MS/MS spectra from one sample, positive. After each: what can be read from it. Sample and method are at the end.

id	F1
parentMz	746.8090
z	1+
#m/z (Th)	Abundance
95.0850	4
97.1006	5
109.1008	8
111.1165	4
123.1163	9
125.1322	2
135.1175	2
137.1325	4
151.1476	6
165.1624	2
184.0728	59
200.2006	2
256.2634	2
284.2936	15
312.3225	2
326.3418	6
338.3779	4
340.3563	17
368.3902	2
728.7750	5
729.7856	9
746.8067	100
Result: Mass differences fit NH3 to 729.7856. Fragments with one fitting formula: 151.1476 C11H19+, 137.1325 C10H17+, 123.1163 C9H15+, 111.1165 C8H15+, 109.1008 C8H13+, 97.1006 C7H13+, 95.0850 C7H11+. Eluted at 73.4 min.

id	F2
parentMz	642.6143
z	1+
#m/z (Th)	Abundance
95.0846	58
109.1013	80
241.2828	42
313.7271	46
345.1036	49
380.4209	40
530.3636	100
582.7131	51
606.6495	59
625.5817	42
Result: Tentative composition C43H80NO2+. Eluted at 74.2 min.

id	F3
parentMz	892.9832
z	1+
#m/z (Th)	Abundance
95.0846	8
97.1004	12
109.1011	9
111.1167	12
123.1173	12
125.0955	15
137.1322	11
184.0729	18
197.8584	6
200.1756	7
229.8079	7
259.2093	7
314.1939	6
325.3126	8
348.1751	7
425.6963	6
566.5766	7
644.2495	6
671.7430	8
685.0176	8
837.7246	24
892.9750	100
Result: Fragments with one fitting formula: 137.1322 C10H17+, 111.1167 C8H15+, 109.1011 C8H13+, 97.1004 C7H13+, 95.0846 C7H11+. Eluted at 73.8 min.

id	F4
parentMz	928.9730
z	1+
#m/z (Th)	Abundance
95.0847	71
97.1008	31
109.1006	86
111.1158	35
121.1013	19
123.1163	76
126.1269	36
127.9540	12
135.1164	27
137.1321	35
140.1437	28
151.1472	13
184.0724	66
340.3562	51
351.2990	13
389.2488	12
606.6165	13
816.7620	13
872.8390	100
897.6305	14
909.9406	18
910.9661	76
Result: Mass differences fit H2O to 910.9661. Fragments with one fitting formula: 151.1472 C11H19+, 137.1321 C10H17+, 135.1164 C10H15+, 126.1269 C8H16N+, 123.1163 C9H15+, 121.1013 C9H13+, 111.1158 C8H15+, 109.1006 C8H13+, 97.1008 C7H13+, 95.0847 C7H11+. Eluted at 74.3 min.

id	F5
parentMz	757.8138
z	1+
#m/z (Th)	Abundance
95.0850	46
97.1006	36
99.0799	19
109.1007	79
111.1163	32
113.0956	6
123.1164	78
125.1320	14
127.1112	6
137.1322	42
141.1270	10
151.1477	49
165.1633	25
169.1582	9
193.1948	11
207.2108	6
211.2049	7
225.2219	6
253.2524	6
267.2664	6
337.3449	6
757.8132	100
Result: Candidate ion formulas, none certain: C53H105O+ (score 0.74, explains 97%). Top candidate: [M+H]+ of C53H104O. Assuming C53H105O+: fragments: 337.3449 C23H45O+, 267.2664 C18H35O+, 253.2524 C17H33O+, 211.2049 C14H27O+, 207.2108 C15H27+, 193.1948 C14H25+, 169.1582 C11H21O+, 165.1633 C12H21+, 151.1477 C11H19+, 141.1270 C9H17O+, 137.1322 C10H17+, 127.1112 C8H15O+, 125.1320 C9H17+, 123.1164 C9H15+, 113.0956 C7H13O+, 111.1163 C8H15+, 109.1007 C8H13+, 99.0799 C6H11O+, 97.1006 C7H13+, 95.0850 C7H11+. Eluted at 73.8 min.

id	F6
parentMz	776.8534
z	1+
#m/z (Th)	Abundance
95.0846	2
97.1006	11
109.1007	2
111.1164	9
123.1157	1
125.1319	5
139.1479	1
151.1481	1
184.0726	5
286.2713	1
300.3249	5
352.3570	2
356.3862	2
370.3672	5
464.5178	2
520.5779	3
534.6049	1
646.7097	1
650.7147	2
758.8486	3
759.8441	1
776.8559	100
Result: Fragments with one fitting formula: 151.1481 C11H19+, 139.1479 C10H19+, 125.1319 C9H17+, 123.1157 C9H15+, 111.1164 C8H15+, 109.1007 C8H13+, 97.1006 C7H13+, 95.0846 C7H11+. Eluted at 73.5 min.

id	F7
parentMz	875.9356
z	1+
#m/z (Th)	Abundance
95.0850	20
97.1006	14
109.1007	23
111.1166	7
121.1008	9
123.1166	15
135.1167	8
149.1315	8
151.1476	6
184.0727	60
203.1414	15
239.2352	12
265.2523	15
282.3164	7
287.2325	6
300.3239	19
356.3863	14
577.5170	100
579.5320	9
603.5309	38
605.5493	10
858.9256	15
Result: Fragments with one fitting formula: 151.1476 C11H19+, 149.1315 C11H17+, 135.1167 C10H15+, 123.1166 C9H15+, 121.1008 C9H13+, 111.1166 C8H15+, 109.1007 C8H13+, 97.1006 C7H13+, 95.0850 C7H11+. Eluted at 73.7 min.

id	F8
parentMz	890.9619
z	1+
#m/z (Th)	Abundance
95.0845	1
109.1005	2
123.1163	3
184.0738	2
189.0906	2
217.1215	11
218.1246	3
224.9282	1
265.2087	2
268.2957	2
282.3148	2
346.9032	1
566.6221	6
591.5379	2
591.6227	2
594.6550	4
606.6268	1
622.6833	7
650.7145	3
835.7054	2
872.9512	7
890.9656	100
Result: Mass differences fit H2O to 872.9512. Fragments with one fitting formula: 123.1163 C9H15+, 109.1005 C8H13+, 95.0845 C7H11+. Eluted at 73.8 min.

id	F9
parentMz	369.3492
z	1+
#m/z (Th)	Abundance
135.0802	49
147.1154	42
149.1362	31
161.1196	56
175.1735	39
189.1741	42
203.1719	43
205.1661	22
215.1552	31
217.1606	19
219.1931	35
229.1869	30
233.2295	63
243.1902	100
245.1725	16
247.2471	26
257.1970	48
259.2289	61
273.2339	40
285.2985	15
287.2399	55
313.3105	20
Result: The ion is C27H45+. This scan alone may not settle the call. Some main peaks are unassigned, so the spectrum may be mixed. Eluted at 73.5 min.

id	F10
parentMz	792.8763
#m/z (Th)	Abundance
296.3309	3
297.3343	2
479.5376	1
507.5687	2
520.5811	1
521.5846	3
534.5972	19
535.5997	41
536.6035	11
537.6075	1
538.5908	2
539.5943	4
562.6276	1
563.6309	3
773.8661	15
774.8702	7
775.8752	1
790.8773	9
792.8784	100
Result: Tentative composition C54H112NO+. The selected precursor is its M+2 isotope peak. Eluted at 73.6 min.

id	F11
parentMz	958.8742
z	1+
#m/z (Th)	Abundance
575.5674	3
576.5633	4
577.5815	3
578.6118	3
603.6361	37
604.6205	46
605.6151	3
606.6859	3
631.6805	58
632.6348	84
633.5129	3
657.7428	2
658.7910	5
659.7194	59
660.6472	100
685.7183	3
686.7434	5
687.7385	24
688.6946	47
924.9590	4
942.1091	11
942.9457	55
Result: Tentative composition C61H116NO6+. Eluted at 73.4 min.

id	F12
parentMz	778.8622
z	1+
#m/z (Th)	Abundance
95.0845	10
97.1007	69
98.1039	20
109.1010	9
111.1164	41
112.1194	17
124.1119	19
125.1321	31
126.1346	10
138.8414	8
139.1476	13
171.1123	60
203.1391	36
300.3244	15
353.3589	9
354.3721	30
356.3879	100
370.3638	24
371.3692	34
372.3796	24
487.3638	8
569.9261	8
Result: Fragments with one fitting formula: 171.1123 C8H15N2O2+, 139.1476 C10H19+, 125.1321 C9H17+, 124.1119 C8H14N+, 111.1164 C8H15+, 109.1010 C8H13+, 97.1007 C7H13+, 95.0845 C7H11+. Eluted at 73.7 min.

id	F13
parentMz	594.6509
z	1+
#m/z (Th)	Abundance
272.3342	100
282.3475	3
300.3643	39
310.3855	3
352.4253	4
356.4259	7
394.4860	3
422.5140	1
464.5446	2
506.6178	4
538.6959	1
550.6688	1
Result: The ion is C40H84NO+. This scan alone may not settle the call. Some main peaks are unassigned, so the spectrum may be mixed. Eluted at 74.1 min.

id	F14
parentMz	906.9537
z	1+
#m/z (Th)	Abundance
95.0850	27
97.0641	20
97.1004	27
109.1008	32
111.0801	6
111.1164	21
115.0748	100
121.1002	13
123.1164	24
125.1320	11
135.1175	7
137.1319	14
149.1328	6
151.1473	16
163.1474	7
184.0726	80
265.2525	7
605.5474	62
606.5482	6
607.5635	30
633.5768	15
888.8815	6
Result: Fragments with one fitting formula: 163.1474 C12H19+, 151.1473 C11H19+, 137.1319 C10H17+, 125.1320 C9H17+, 123.1164 C9H15+, 121.1002 C9H13+, 111.1164 C8H15+, 111.0801 C7H11O+, 109.1008 C8H13+, 97.1004 C7H13+, 95.0850 C7H11+. Eluted at 73.8 min.

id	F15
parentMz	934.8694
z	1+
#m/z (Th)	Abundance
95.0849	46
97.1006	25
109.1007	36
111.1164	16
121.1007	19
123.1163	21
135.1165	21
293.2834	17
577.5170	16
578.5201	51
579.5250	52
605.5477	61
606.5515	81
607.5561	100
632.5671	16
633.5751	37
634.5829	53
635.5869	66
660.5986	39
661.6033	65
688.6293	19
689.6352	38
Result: Tentative composition C59H116NO6+. This scan alone may not settle the call. Eluted at 73.4 min.

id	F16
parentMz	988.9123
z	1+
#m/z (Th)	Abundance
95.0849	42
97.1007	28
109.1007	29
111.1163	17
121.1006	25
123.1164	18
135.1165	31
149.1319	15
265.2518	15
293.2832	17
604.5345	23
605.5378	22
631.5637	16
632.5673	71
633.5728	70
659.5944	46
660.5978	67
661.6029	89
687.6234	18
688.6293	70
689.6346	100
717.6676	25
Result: Tentative composition C63H120NO6+. The selected precursor is its M+2 isotope peak. Eluted at 73.9 min.

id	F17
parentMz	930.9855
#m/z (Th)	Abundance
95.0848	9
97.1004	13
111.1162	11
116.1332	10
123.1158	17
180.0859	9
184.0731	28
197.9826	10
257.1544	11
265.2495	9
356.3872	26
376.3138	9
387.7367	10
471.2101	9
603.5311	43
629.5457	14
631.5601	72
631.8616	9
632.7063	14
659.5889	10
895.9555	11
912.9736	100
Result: Mass differences fit H2O to 912.9736. Fragments with one fitting formula: 123.1158 C9H15+, 111.1162 C8H15+, 97.1004 C7H13+, 95.0848 C7H11+. Eluted at 74.3 min.

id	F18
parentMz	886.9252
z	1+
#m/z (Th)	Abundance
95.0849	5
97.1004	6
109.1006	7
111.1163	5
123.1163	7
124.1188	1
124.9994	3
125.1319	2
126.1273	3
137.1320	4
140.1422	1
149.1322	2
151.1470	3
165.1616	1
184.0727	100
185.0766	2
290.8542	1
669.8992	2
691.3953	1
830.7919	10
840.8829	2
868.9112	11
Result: Fragments with one fitting formula: 123.1163 C9H15+, 111.1163 C8H15+, 109.1006 C8H13+, 97.1004 C7H13+. Eluted at 73.6 min.

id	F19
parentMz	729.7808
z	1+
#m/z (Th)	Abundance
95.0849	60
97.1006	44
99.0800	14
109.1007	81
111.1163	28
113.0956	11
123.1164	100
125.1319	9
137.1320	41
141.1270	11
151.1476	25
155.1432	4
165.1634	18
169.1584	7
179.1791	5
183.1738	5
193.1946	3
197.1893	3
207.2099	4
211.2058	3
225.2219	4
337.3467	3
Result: Candidate ion formulas, none certain: C51H101O+ (score 0.89, explains 98%). Top candidate: [M+H]+ of C51H100O. Assuming C51H101O+: peaks explained: 183.1738 C12H23O+, 179.1791 C13H23+, 169.1584 C11H21O+, 165.1634 C12H21+, 155.1432 C10H19O+, 151.1476 C11H19+, 141.1270 C9H17O+, 137.1320 C10H17+, 125.1319 C9H17+, 123.1164 C9H15+, 113.0956 C7H13O+, 111.1163 C8H15+, 109.1007 C8H13+, 99.0800 C6H11O+, 97.1006 C7H13+, 95.0849 C7H11+. Eluted at 73.4 min.

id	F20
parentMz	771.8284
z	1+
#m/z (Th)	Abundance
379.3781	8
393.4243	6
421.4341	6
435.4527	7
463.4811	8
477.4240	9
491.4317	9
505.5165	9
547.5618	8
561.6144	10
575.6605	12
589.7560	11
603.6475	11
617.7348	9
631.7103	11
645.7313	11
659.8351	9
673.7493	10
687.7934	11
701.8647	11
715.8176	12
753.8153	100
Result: Tentative composition C54H107O+. Eluted at 74.0 min.
Peaks:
  435.4527 C30H59O+
  631.7103 C45H91+
  753.8153 C54H105+

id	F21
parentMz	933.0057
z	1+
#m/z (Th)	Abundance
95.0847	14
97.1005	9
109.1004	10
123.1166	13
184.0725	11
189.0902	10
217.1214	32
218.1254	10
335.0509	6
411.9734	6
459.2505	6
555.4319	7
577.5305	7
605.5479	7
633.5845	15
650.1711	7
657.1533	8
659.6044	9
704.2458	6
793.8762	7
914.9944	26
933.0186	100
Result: Mass differences fit H2O to 914.9944. Fragments with one fitting formula: 123.1166 C9H15+, 109.1004 C8H13+, 97.1005 C7H13+, 95.0847 C7H11+. Eluted at 74.3 min.

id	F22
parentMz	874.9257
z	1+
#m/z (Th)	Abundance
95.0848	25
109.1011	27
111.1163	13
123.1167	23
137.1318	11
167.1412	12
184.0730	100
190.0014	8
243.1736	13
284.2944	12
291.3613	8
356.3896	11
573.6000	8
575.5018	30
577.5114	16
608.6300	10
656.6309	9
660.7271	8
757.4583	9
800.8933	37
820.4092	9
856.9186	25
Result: Mass differences fit H2O to 856.9186. Fragments with one fitting formula: 137.1318 C10H17+, 123.1167 C9H15+, 111.1163 C8H15+, 109.1011 C8H13+, 95.0848 C7H11+. Eluted at 73.7 min.

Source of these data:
Organism: Homo sapiens
Acquired on: LTQ Orbitrap Velos
Treatment: mock infection
Extract: MPLEx chloroform phase (lipids)
Material: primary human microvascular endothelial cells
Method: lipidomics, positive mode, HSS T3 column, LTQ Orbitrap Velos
Time: 36 h
Dataset: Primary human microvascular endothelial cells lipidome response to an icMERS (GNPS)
